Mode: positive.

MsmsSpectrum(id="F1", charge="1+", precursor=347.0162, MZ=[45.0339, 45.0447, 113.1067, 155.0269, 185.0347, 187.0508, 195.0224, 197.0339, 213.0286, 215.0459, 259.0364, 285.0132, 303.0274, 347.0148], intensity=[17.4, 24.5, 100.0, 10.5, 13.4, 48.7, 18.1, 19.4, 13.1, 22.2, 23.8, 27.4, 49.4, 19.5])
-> Neutral losses: CO2 to 303.0274. Low-mass fragments fit 113.1067 C6H13N2+, 45.0339 C2H5O+. RT 3528 s.

MsmsSpectrum(id="F2", charge="1+", precursor=438.1713, MZ=[45.0342, 89.0602, 97.0283, 130.0489, 147.0760, 208.0597, 213.0853, 238.0713, 257.0818, 259.0934, 354.1313, 366.1263, 384.1389, 402.1506], intensity=[24.3, 35.4, 36.4, 23.7, 100.0, 99.6, 18.8, 55.5, 20.8, 37.5, 92.5, 19.0, 79.9, 40.9], ion=["C2H5O+", "C4H9O2+", "C5H5O2+", "C5H8NO3+", "C5H11N2O3+", "C10H10NO4+", "", "C11H12NO5+", "C15H13O4+ loss of CH15N3O7", "C10H15N2O6+ loss of C6H13NO5", "C15H20N3O7+ loss of CH8O4", "C13H22N2O10+•", "C16H22N3O8+ loss of 3 H2O", "C16H24N3O9+ loss of 2 H2O"])
-> Best ion formula, uncertain: C16H28N3O11+. Estimated probability 0.57. RT 3531 s.

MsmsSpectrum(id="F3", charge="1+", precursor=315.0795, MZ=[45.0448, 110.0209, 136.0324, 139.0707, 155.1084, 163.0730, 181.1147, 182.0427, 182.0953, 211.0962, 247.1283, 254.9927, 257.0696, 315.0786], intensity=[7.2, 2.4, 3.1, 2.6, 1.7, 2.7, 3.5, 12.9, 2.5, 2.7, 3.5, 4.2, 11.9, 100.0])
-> [M+Na]+ of C10H16N2O8, probably EDTA, O=C(O)CN(CCN(CC(=O)O)CC(=O)O)CC(=O)O. RT 3536 s.

MsmsSpectrum(id="F4", charge="1+", precursor=249.1073, MZ=[42.0338, 43.0409, 44.0500, 56.0488, 70.0654, 74.0571, 116.0706, 117.0630, 132.0648, 137.0572, 160.0366, 160.0594, 174.1120, 231.0976], intensity=[2.9, 2.5, 18.5, 5.4, 12.0, 2.0, 100.0, 3.9, 19.4, 3.4, 4.3, 13.4, 4.3, 2.7], ion=["", "", "C2H6N+", "C3H6N+ loss of C6H11NO6", "C4H8N+ loss of C5H9NO6", "", "C5H10NO2+ loss of C4H7NO4", "", "C5H10NO3+ loss of C4H7NO3", "", "", "C6H10NO4+ loss of C3H7NO2", "C8H16NO3+ loss of CHNO3", ""])
-> Tentatively 2-[2-[bis(carboxymethyl)amino]ethyl-methylamino]acetic acid, CN(CCN(CC(=O)O)CC(=O)O)CC(=O)O or a related isomer (C9H16N2O6, [M+H]+). Likely class: Carboxylic acids and derivatives. Estimated probability 0.51. RT 3538 s.
Ranked candidates for C9H16N2O6 [M+H]+: 0.30 2-[2-[bis(carboxymethyl)amino]ethyl-methylamino]acetic acid, CN(CCN(CC(=O)O)CC(=O)O)CC(=O)O | 0.06 CC(NCCN(CC(=O)O)CC(=O)O)C(=O)O (in silico) | 0.64 not listed

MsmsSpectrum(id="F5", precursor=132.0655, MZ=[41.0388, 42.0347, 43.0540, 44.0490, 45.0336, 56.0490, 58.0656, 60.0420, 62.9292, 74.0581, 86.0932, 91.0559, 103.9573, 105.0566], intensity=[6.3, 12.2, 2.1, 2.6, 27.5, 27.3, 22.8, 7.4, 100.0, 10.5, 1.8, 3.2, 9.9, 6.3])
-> Ion C5H10NO3+, likely [M+H]+ of C5H9NO3; structure open. Some main peaks are unassigned, so the spectrum may be mixed. RT 3538 s.

MsmsSpectrum(id="F6", precursor=292.1133, MZ=[45.0317, 58.0640, 74.0593, 88.0400, 113.0671, 114.0543, 130.0500, 132.0654, 141.0665, 159.0750, 160.0600, 174.0154, 242.2491, 247.0916], intensity=[10.4, 7.8, 20.3, 20.4, 6.4, 60.5, 38.0, 76.5, 9.5, 57.6, 100.0, 4.5, 5.1, 12.2], ion=["", "C3H8N+", "C3H8NO+", "C3H6NO2+", "", "C5H8NO2+ loss of C5H10N2O5", "C5H8NO3+ loss of C5H10N2O4", "C5H10NO3+ loss of C5H8N2O4", "C6H9N2O2+ loss of C4H9NO5", "", "C6H10NO4+ loss of C4H8N2O3", "C4H4N3O5+ loss of C6H14O2", "", "C9H15N2O6+ loss of CH3NO"])
-> Tentatively NC(=O)CN(CCN(CC(=O)O)CC(=O)O)CC(=O)O (C10H17N3O7, [M+H]+). Likely class: Carboxylic acids and derivatives. Estimated probability 0.65. RT 3540 s.
Ranked candidates for C10H17N3O7 [M+H]+: 0.65 NC(=O)CN(CCN(CC(=O)O)CC(=O)O)CC(=O)O | 0.35 not listed

MsmsSpectrum(id="F7", charge="1+", precursor=279.1183, MZ=[56.0484, 74.0596, 83.0609, 86.0603, 88.0364, 100.0756, 102.0553, 118.0864, 132.0660, 146.0797, 160.0606, 172.1127, 191.0669, 201.0442], intensity=[23.1, 14.3, 30.5, 15.4, 20.4, 16.9, 11.1, 21.9, 20.5, 100.0, 40.3, 10.9, 15.6, 16.7], ion=["C3H6N+", "C3H8NO+", "C4H7N2+ loss of C6H12O7", "C4H8NO+ loss of C6H11NO6", "", "C5H10NO+ loss of C5H9NO6", "C4H8NO2+ loss of C6H11NO5", "C5H12NO2+ loss of C5H7NO5", "C5H10NO3+ loss of C5H9NO4", "", "C6H10NO4+ loss of C4H9NO3", "", "C6H11N2O5+ loss of C4H8O2", ""])
-> Composition C10H19N2O7+; not identified further. Likely class: Carboxylic acids and derivatives. Estimated probability 1.00. RT 3542 s.

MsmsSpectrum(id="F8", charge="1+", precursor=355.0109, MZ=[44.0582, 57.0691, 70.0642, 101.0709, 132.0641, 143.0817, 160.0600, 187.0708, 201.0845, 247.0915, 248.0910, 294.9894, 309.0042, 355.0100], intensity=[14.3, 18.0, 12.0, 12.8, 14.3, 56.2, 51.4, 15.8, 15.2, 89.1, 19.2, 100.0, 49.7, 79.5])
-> Neutral losses: CH2O2 to 309.0042, C2H4O2 to 294.9894. Low-mass fragments fit 101.0709 C4H9N2O+, 70.0642 C4H8N+, 57.0691 C4H9+. RT 3542 s.

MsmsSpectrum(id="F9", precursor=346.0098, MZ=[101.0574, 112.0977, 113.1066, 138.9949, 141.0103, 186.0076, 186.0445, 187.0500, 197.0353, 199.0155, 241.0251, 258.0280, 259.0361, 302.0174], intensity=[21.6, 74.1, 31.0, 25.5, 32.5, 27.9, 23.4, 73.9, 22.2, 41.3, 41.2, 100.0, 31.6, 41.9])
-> Low-mass fragments fit 113.1066 C6H13N2+. RT 3544 s.

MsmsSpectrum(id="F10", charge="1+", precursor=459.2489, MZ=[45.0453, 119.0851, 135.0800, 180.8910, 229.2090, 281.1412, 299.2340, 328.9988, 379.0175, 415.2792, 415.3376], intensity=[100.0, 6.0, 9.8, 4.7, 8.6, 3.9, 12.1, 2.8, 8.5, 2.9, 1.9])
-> Low-mass fragments fit 119.0851 C9H11+. Candidate ion formulas, none certain: C25H35N2O6+ (score 0.20, explains 62%). RT 3546 s.

MsmsSpectrum(id="F11", precursor=314.0958, MZ=[45.0331, 70.0655, 72.0814, 81.0186, 136.0359, 149.0198, 181.0929, 182.0406, 210.1105, 225.0849, 255.0776, 256.0870, 270.1120, 314.0961], intensity=[3.9, 8.5, 5.3, 7.2, 3.7, 3.6, 8.4, 13.5, 3.8, 6.9, 5.1, 11.3, 6.6, 100.0], ion=["C2H5O+", "C4H8N+", "C4H10N+", "CH5O4+", "", "", "", "C3H8N3O6+ loss of C7H9NaO", "C9H17NNaO3+ loss of CN2O4", "C8H14N2NaO4+ loss of C2H3NO3", "", "", "", "C10H17N3NaO7+ (precursor)"])
-> Ion C10H17N3NaO7+, likely [M+Na]+ of C10H17N3O7; structure open. A better scan would help confirm this. Estimated probability 0.74. RT 3549 s.
Ranked candidates for C10H17N3O7 [M+Na]+: 0.38 NC(=O)CN(CCN(CC(=O)O)CC(=O)O)CC(=O)O | 0.03 O=C(O)CNC(=O)CNCCN(CC(=O)O)CC(=O)O (in silico) | 0.59 not listed

MsmsSpectrum(id="F12", precursor=313.1112, MZ=[71.0842, 86.0596, 95.0205, 110.0802, 134.0679, 152.0413, 153.0604, 181.0542, 182.0392, 209.0998, 255.1064, 256.0884, 295.1646, 313.1108], intensity=[4.2, 5.6, 5.3, 5.0, 4.5, 4.0, 3.8, 11.4, 4.2, 19.8, 17.4, 4.6, 6.0, 100.0], ion=["", "C4H8NO+", "C2H4N2NaO+", "", "C5H9N3Na+ loss of C5H9NO6", "", "", "", "", "C7H14N4NaO2+ loss of C3H4O4", "C8H16N4NaO4+ loss of C2H2O2", "", "", "C10H18N4NaO6+ (precursor)"])
-> Best ion formula, uncertain: C10H18N4NaO6+. A better scan would help confirm this. Estimated probability 0.69. RT 3550 s.

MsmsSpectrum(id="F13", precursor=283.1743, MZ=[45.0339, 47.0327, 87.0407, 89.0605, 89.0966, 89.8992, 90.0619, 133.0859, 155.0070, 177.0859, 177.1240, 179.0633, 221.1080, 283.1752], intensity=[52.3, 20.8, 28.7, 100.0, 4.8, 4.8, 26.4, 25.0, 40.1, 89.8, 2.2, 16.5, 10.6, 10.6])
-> Best ion formula, uncertain: C12H27O7+. Some main peaks are unassigned, so the spectrum may be mixed. RT 3550 s.

MsmsSpectrum(id="F14", charge="1+", precursor=235.0918, MZ=[56.0499, 58.0651, 60.0453, 74.0601, 86.0592, 88.0393, 102.0548, 104.0679, 114.0566, 132.0649, 143.0795, 160.0602, 171.0759, 189.0869], intensity=[66.2, 2.3, 5.7, 6.0, 6.7, 7.8, 100.0, 2.1, 4.9, 40.6, 3.3, 25.9, 2.6, 4.8], ion=["C3H6N+ loss of C5H9NO6", "", "C2H6NO+ loss of C6H9NO5", "C3H8NO+ loss of C5H7NO5", "C4H8NO+ loss of C4H7NO5", "C3H6NO2+ loss of C5H9NO4", "C4H8NO2+ from *CCNCC(=O)O", "", "", "C5H10NO3+ loss of C3H5NO3", "", "C6H10NO4+ from *CCN(CC(=O)O)CC(=O)O", "", "C7H13N2O4+ loss of CH2O2"])
-> [M+H]+ of C8H14N2O6, probably Ethylenediaminetriacetic acid, O=C(O)CNCCN(CC(=O)O)CC(=O)O. Likely class: Carboxylic acids and derivatives. Estimated probability 0.70. RT 3551 s.
Ranked candidates for C8H14N2O6 [M+H]+: 0.70 Ethylenediaminetriacetic acid, O=C(O)CNCCN(CC(=O)O)CC(=O)O | 0.30 not listed

MsmsSpectrum(id="F15", charge="1+", precursor=118.1225, MZ=[44.0499, 45.0343, 46.0641, 58.0653, 59.0731, 72.0806, 74.0961, 86.0966, 100.1119, 118.1206], intensity=[15.3, 10.0, 1.0, 64.4, 100.0, 9.3, 2.9, 8.9, 6.7, 4.5], ion=["C2H6N+ loss of C4H10O", "C2H5O+ loss of C4H11N", "", "C3H8N+ loss of C3H8O", "", "C4H10N+ loss of C2H6O", "", "C5H12N+ loss of CH4O", "C6H14N+ loss of H2O", ""])
-> [M+H]+ of C6H15NO, probably N,N-Diethylethanolamine, CCN(CC)CCO. Likely class: Organonitrogen compounds. Estimated probability 0.80. RT 3557 s.
Ranked candidates for C6H15NO [M+H]+: 0.80 N,N-Diethylethanolamine, CCN(CC)CCO | 0.20 not listed

MsmsSpectrum(id="F16", precursor=132.0655, MZ=[42.0344, 45.0343, 56.0497, 58.0652, 60.0430, 62.9294, 72.0804, 74.0608, 86.0982, 88.0392, 92.0554, 103.9549], intensity=[31.1, 72.4, 100.0, 15.8, 7.9, 64.6, 2.7, 69.8, 7.7, 4.1, 4.3, 15.7], ion=["C2H4N+ loss of C3H6O3", "C2H5O+ loss of C3H5NO2", "C3H6N+ loss of C2H4O3", "C3H8N+ loss of C2H2O3", "", "", "", "C3H8NO+ loss of C2H2O2", "", "C3H6NO2+ loss of C2H4O", "", ""])
-> Ion C5H10NO3+, likely [M+H]+ of C5H9NO3; structure open. Estimated probability 0.89. RT 3558 s.
Ranked candidates for C5H9NO3 [M+H]+: 0.06 3-(2-hydroxyethyl)-1,3-oxazolidin-5-one, O=C1CN(CCO)CO1 | 0.06 2-(1,3-oxazolidin-3-yl)acetic acid, O=C(O)CN1CCOC1 | 0.88 not listed

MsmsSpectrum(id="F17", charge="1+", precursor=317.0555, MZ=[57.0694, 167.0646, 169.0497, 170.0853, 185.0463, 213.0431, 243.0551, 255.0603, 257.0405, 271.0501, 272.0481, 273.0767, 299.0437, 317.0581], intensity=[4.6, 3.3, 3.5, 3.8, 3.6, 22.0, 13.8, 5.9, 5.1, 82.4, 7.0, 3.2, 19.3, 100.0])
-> Neutral losses: H2O to 299.0437, CH2O2 to 271.0501, C2H2O3 to 243.0551. Low-mass fragments fit 57.0694 C4H9+. Candidate ion formulas, none certain: C10H13N4O6S+ (score 0.18, explains 72%). RT 3559 s.

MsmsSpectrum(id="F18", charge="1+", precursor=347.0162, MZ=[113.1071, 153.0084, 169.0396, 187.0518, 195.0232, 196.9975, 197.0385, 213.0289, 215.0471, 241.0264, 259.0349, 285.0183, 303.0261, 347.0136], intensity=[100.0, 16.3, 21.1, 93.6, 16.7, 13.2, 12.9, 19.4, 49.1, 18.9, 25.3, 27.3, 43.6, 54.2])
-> Best ion formula, uncertain: C12H7ClF3N4O3+. A better scan would help confirm this. RT 3560 s.

MsmsSpectrum(id="F19", charge="1+", precursor=274.2733, MZ=[43.0540, 55.0538, 70.0648, 70.0953, 71.0849, 88.0753, 89.0779, 100.1120, 106.0825, 127.0789, 212.2365, 230.2448, 256.2614, 274.2737], intensity=[2.8, 7.3, 24.3, 1.0, 11.1, 6.0, 1.8, 4.6, 3.3, 0.8, 3.5, 3.3, 4.6, 100.0], ion=["C3H7+", "C4H7+", "C4H8N+", "", "C5H11+", "C4H10NO+ loss of C12H26O", "", "C6H14N+ loss of C10H22O2", "", "", "C14H30N+ loss of C2H6O2", "", "", "C16H36NO2+ (precursor)"])
-> Ion C16H36NO2+, likely [M+H]+ of C16H35NO2; structure open. Likely class: Organonitrogen compounds. Estimated probability 0.91. RT 3561 s.
Ranked candidates for C16H35NO2 [M+H]+: 0.30 Lauryldiethanolamine, CCCCCCCCCCCCN(CCO)CCO | 0.70 not listed

MsmsSpectrum(id="F20", charge="1+", precursor=114.0549, MZ=[41.0265, 41.0391, 42.0341, 43.0286, 54.0337, 55.9344, 56.0500, 58.0288, 59.0126, 66.0333, 67.9338, 68.0497, 86.0608], intensity=[11.2, 6.4, 22.8, 1.2, 1.3, 4.3, 100.0, 13.2, 31.3, 1.9, 3.5, 3.8, 32.4], ion=["", "C3H5+ loss of C2H3NO2", "C2H4N+ loss of C3H4O2", "", "", "", "C3H6N+ loss of C2H2O2", "C2H4NO+ loss of C3H4O", "C2H3O2+ loss of C3H5N", "", "", "", "C4H8NO+ loss of CO"])
-> Ion C5H8NO2+, likely [M+H]+ of C5H7NO2; structure open. Estimated probability 0.86. RT 3561 s.
Ranked candidates for C5H7NO2 [M+H]+: 0.09 N-Methylsuccinimide, CN1C(=O)CCC1=O | 0.03 2-ethylidene-1,3-oxazolidin-4-one, CC=C1NC(=O)CO1 | 0.88 not listed

MsmsSpectrum(id="F21", charge="1+", precursor=249.1073, MZ=[44.0503, 56.0492, 60.0450, 70.0651, 71.0746, 74.0605, 86.0602, 88.0759, 116.0704, 117.0719, 132.0652, 134.0611, 160.0595, 249.1094], intensity=[19.1, 3.3, 3.2, 10.7, 3.3, 4.9, 3.9, 5.5, 100.0, 2.6, 7.6, 2.5, 9.3, 2.6], ion=["C2H6N+", "", "", "C4H8N+ loss of C5H9NO6", "", "C3H8NO+ loss of C6H9NO5", "", "C4H10NO+ loss of C5H7NO5", "C5H10NO2+ loss of C4H7NO4", "", "C5H10NO3+ loss of C4H7NO3", "", "C6H10NO4+ loss of C3H7NO2", "C9H17N2O6+ (precursor)"])
-> Tentatively 2-[2-[bis(carboxymethyl)amino]ethyl-methylamino]acetic acid, CN(CCN(CC(=O)O)CC(=O)O)CC(=O)O or a related isomer (C9H16N2O6, [M+H]+). Likely class: Carboxylic acids and derivatives. Estimated probability 0.51. RT 3571 s.
Ranked candidates for C9H16N2O6 [M+H]+: 0.30 2-[2-[bis(carboxymethyl)amino]ethyl-methylamino]acetic acid, CN(CCN(CC(=O)O)CC(=O)O)CC(=O)O | 0.06 CC(NCCN(CC(=O)O)CC(=O)O)C(=O)O (in silico) | 0.64 not listed

MsmsSpectrum(id="F22", precursor=159.0760, MZ=[42.0341, 45.0343, 55.0425, 56.0499, 58.0293, 60.0449, 74.0612, 86.0602, 88.0393, 101.0472, 102.0550, 114.0546, 129.0664, 132.0634], intensity=[25.3, 21.5, 6.4, 100.0, 12.8, 41.5, 51.3, 65.3, 12.7, 6.8, 6.4, 11.7, 7.4, 18.7], ion=["C2H4N+ loss of C4H7NO3", "C2H5O+ loss of C4H6N2O2", "", "C3H6N+ loss of C3H5NO3", "C2H4NO+ loss of C4H7NO2", "C2H6NO+ loss of C4H5NO2", "", "C4H8NO+ loss of C2H3NO2", "C3H6NO2+ loss of C3H5NO", "", "C4H8NO2+ loss of C2H3NO", "C5H8NO2+ loss of CH3NO", "C5H9N2O2+ loss of CH2O", ""])
-> Ion C6H11N2O3+, likely [M+H]+ of C6H10N2O3; structure open. Estimated probability 0.83. RT 3581 s.

MsmsSpectrum(id="F23", charge="1+", precursor=235.0918, MZ=[42.0342, 56.0499, 58.0656, 60.0446, 70.0646, 74.0606, 86.0609, 88.0400, 102.0548, 114.0547, 132.0653, 143.0804, 160.0592, 189.0847], intensity=[2.1, 71.0, 2.4, 3.6, 3.1, 8.1, 15.3, 9.0, 100.0, 10.9, 47.8, 2.5, 30.3, 8.2], ion=["", "C3H6N+ loss of C5H9NO6", "", "", "", "C3H8NO+ loss of C5H7NO5", "C4H8NO+ loss of C4H7NO5", "C3H6NO2+ loss of C5H9NO4", "C4H8NO2+ from *CCNCC(=O)O", "C5H8NO2+ loss of C3H7NO4", "C5H10NO3+ loss of C3H5NO3", "", "", ""])
-> [M+H]+ of C8H14N2O6, probably Ethylenediaminetriacetic acid, O=C(O)CNCCN(CC(=O)O)CC(=O)O. Likely class: Carboxylic acids and derivatives. Estimated probability 0.70. RT 3584 s.
Ranked candidates for C8H14N2O6 [M+H]+: 0.70 Ethylenediaminetriacetic acid, O=C(O)CNCCN(CC(=O)O)CC(=O)O | 0.30 not listed

MsmsSpectrum(id="F24", precursor=134.0445, MZ=[40.9714, 42.0343, 43.0400, 45.0341, 46.0367, 47.0408, 56.0492, 60.0445, 61.0398, 74.0605, 76.0671, 86.0973, 87.0621, 88.0392], intensity=[1.1, 100.0, 1.2, 7.9, 3.9, 3.7, 2.6, 56.8, 3.8, 2.9, 2.0, 3.6, 2.3, 17.4], ion=["", "C2H4N+ loss of C2H4O4", "", "C2H5O+ loss of C2H3NO3", "", "", "", "C2H6NO+ loss of C2H2O3", "", "", "", "", "", "C3H6NO2+ loss of CH2O2"])
-> [M+H]+ of C4H7NO4, probably Iminodiacetic acid, O=C(O)CNCC(=O)O. Likely class: Carboxylic acids and derivatives. Estimated probability 0.75. RT 3587 s.
Ranked candidates for C4H7NO4 [M+H]+: 0.75 Iminodiacetic acid, O=C(O)CNCC(=O)O | 0.25 not listed

MsmsSpectrum(id="F25", precursor=74.0603, MZ=[41.0265, 42.0341, 45.0340, 45.3170, 46.0650, 54.0331, 56.0499, 56.2393, 74.0614], intensity=[20.0, 6.7, 100.0, 1.4, 6.0, 3.6, 87.9, 1.2, 4.1], ion=["", "C2H4N+ loss of CH4O", "C2H5O+ loss of CH3N", "", "C2H8N+ loss of CO", "", "C3H6N+ loss of H2O", "", ""])
-> Ion C3H8NO+, likely [M+H]+ of C3H7NO; structure open. Estimated probability 0.99. RT 3588 s.

MsmsSpectrum(id="F26", precursor=74.0603, MZ=[41.0261, 43.0184, 44.0497, 45.0339, 45.2213, 54.0351, 55.0406, 56.0501, 56.2964, 59.0363, 74.0598], intensity=[16.0, 11.7, 13.9, 100.0, 1.7, 3.5, 3.0, 81.0, 2.3, 2.4, 5.1], ion=["", "C2H3O+ loss of CH5N", "C2H6N+ loss of CH2O", "C2H5O+ loss of CH3N", "", "", "", "C3H6N+ loss of H2O", "", "", "C3H8NO+ (precursor)"])
-> Ion C3H8NO+, likely [M+H]+ of C3H7NO; structure open. Estimated probability 0.99. RT 3591 s.

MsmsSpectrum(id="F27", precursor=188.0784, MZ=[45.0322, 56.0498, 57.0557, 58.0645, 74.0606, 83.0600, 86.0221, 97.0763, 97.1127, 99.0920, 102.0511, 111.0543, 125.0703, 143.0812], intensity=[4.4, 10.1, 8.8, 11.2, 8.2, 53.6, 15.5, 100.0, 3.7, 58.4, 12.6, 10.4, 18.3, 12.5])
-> Low-mass fragments fit 143.0812 C6H11N2O2+, 97.0763 C5H9N2+, 83.0600 C4H7N2+, 58.0645 C3H8N+, 56.0498 C3H6N+. RT 3592 s.

MsmsSpectrum(id="F28", precursor=118.1225, MZ=[44.0500, 45.0332, 56.0483, 58.0651, 59.0733, 60.0436, 72.0812, 74.0594, 74.0960, 100.1124, 118.1228], intensity=[39.5, 25.2, 3.0, 49.3, 100.0, 1.6, 53.2, 5.5, 16.8, 15.6, 10.4], ion=["C2H6N+ loss of C4H10O", "C2H5O+ loss of C4H11N", "", "C3H8N+ loss of C3H8O", "", "", "C4H10N+ loss of C2H6O", "C3H8NO+ loss of C3H8", "C4H12N+ loss of C2H4O", "C6H14N+ loss of H2O", "C6H16NO+ (precursor)"])
-> [M+H]+ of C6H15NO, probably N,N-Diethylethanolamine, CCN(CC)CCO. Likely class: Organonitrogen compounds. Estimated probability 0.80. RT 3594 s.
Ranked candidates for C6H15NO [M+H]+: 0.80 N,N-Diethylethanolamine, CCN(CC)CCO | 0.20 not listed

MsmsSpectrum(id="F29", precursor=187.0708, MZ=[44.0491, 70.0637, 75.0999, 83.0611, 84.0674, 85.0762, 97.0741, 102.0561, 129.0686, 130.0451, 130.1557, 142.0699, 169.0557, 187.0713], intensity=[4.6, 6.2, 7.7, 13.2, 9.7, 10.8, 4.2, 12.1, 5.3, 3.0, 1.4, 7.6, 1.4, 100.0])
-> Ion C7H11N2O4+, likely [M+H]+ of C7H10N2O4; structure open. RT 3602 s.

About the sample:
Source: Homo sapiens
Acquired on: 6545 Q-TOF LC/MS
Dose: 12 uL injection
Project: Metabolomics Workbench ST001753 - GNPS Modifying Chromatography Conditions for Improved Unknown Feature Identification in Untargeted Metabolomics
Tags: GNPS
